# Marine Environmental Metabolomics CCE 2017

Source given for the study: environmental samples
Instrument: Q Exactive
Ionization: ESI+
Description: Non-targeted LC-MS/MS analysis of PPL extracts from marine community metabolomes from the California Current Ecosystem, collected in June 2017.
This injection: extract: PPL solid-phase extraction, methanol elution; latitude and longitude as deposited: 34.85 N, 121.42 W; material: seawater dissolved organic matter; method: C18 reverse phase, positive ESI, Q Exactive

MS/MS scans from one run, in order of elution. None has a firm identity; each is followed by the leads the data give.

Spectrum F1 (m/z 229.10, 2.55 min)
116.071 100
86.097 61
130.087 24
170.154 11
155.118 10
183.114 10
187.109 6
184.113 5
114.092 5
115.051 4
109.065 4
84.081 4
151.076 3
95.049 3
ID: Small ions: 155.118 C8H15N2O+, 130.087 C6H12NO2+, 116.071 C5H10NO2+, 86.097 C5H12N+.

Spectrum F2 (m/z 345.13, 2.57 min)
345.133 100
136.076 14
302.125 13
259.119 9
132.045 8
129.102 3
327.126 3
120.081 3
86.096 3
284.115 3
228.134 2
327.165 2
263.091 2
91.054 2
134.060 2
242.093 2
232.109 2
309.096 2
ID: Reads as calcium adduct ion (CaC11H26N2O6Na+). (p = 0.54)

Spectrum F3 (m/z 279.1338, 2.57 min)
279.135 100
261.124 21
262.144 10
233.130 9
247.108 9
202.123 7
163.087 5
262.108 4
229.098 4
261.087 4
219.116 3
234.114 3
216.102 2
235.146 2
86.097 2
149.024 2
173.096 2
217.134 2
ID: Small ions: 86.097 C5H12N+.

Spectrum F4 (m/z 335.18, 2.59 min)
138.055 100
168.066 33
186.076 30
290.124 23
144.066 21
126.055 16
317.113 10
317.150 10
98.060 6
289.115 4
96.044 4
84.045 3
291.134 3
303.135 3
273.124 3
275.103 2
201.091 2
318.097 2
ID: Small ions: 144.066 C6H10NO3+, 138.055 C7H8NO2+, 126.055 C6H8NO2+, 98.060 C5H8NO+.

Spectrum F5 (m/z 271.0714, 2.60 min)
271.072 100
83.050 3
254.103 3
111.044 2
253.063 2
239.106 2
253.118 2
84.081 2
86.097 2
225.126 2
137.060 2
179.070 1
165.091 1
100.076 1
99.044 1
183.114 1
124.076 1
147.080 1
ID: Small ions: 111.044 C6H7O2+, 100.076 C5H10NO+, 99.044 C5H7O2+, 83.050 C5H7O+.

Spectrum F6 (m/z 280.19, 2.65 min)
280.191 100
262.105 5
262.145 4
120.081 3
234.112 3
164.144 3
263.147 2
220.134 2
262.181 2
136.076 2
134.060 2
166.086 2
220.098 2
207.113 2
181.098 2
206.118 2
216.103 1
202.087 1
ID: Small ions: 164.144 C11H18N+, 136.076 C8H10NO+, 120.081 C8H10N+.

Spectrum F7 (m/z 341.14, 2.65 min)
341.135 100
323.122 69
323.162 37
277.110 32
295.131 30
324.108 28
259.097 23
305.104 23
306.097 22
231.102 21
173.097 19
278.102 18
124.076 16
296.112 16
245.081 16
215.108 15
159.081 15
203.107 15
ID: Small ions: 124.076 C7H10NO+.

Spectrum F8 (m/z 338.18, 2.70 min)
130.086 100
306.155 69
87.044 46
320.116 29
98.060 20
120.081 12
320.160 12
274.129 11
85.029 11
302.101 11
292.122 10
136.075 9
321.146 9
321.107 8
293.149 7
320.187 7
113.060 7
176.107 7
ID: Small ions: 130.086 C6H12NO2+, 120.081 C8H10N+, 113.060 C6H9O2+, 98.060 C5H8NO+, 87.044 C4H7O2+, 85.029 C4H5O2+.

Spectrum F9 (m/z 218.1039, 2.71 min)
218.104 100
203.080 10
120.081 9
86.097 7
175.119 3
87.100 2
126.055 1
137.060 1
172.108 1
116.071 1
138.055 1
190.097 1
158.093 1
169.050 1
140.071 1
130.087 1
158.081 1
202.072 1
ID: Small ions: 140.071 C7H10NO2+, 130.087 C6H12NO2+, 126.055 C6H8NO2+, 116.071 C5H10NO2+, 86.097 C5H12N+.

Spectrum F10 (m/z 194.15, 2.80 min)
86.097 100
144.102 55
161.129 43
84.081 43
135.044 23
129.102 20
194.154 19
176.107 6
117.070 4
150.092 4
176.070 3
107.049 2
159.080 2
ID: Small ions: 161.129 C7H17N2O2+, 86.097 C5H12N+, 84.081 C5H10N+.

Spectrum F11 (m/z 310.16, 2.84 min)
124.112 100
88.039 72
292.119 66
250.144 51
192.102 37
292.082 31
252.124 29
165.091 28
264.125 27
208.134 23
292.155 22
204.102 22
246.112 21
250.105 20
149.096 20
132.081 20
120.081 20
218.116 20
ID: Small ions: 149.096 C10H13O+, 132.081 C9H10N+, 124.112 C8H14N+, 120.081 C8H10N+, 88.039 C3H6NO2+.

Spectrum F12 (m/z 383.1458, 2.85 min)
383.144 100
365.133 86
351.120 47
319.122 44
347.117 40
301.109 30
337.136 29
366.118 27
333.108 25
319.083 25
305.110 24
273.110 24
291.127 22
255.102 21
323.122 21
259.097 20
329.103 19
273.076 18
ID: No confident match or formula.

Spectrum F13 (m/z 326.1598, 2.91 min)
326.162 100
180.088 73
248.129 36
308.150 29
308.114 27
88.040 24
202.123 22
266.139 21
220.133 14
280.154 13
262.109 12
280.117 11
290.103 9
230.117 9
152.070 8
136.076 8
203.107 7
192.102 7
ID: Small ions: 136.076 C8H10NO+, 88.040 C3H6NO2+.

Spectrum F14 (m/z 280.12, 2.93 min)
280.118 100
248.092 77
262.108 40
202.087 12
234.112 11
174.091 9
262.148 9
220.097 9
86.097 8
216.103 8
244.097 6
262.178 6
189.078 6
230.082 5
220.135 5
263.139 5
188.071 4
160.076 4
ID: Small ions: 86.097 C5H12N+.

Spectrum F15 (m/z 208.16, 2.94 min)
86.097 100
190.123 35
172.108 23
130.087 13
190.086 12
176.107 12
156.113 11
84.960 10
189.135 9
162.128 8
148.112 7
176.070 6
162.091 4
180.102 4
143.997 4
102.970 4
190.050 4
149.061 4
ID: No annotation.

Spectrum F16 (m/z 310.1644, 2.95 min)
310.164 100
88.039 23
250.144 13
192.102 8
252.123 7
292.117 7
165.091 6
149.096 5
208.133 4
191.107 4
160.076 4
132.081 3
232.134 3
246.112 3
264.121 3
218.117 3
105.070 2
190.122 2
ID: Small ions: 149.096 C10H13O+, 132.081 C9H10N+, 105.070 C8H9+, 88.039 C3H6NO2+.

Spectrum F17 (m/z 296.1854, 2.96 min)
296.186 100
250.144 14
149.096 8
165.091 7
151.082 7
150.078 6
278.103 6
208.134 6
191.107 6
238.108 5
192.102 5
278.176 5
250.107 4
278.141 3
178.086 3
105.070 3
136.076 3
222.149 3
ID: Small ions: 149.096 C10H13O+, 136.076 C8H10NO+, 105.070 C8H9+.

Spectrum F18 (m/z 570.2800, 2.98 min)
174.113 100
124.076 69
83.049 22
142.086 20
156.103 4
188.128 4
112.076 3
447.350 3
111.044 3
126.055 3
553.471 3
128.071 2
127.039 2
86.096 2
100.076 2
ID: Small ions: 174.113 C8H16NO3+, 142.086 C7H12NO2+, 124.076 C7H10NO+, 83.049 C5H7O+.

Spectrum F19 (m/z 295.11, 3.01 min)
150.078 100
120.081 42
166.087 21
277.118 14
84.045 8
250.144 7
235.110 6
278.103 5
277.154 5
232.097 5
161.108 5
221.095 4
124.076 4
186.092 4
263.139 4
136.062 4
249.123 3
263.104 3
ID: Small ions: 150.078 C6H8N5+, 120.081 C8H10N+, 84.045 C4H6NO+.

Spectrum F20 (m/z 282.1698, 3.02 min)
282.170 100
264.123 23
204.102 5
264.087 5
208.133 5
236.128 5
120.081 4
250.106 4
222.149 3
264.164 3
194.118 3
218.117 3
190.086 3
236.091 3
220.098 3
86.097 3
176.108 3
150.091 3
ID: Small ions: 150.091 C9H12NO+, 120.081 C8H10N+, 86.097 C5H12N+.

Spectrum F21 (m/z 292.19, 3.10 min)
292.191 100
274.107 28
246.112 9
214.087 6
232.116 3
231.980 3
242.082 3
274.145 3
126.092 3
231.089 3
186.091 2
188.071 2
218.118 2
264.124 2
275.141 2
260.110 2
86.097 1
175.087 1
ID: Reads as calcium adduct ion (CaC11H30N3O3+). (p = 0.53)

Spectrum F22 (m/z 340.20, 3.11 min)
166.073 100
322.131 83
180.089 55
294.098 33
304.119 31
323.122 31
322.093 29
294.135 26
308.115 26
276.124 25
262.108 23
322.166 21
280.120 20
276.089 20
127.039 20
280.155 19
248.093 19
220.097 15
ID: Small ions: 127.039 C6H7O3+.

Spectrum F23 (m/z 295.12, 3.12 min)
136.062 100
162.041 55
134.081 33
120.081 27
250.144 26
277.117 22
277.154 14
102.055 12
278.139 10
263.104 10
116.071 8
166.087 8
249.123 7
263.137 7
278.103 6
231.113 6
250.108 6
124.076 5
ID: Small ions: 136.062 C5H6N5+, 120.081 C8H10N+, 116.071 C5H10NO2+, 102.055 C4H8NO2+.

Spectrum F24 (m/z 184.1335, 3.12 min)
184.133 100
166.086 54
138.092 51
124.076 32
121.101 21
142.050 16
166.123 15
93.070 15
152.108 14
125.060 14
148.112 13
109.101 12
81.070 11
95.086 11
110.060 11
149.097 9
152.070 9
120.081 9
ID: Small ions: 166.123 C10H16NO+, 152.108 C9H14NO+, 138.092 C8H12NO+, 125.060 C7H9O2+, 124.076 C7H10NO+, 121.101 C9H13+, 110.060 C6H8NO+, 109.101 C8H13+, 95.086 C7H11+, 93.070 C7H9+, 81.070 C6H9+.

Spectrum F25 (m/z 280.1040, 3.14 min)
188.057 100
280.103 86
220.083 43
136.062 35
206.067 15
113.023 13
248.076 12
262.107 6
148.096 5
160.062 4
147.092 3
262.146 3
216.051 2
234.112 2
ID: Small ions: 136.062 C5H6N5+, 113.023 C5H5O3+.
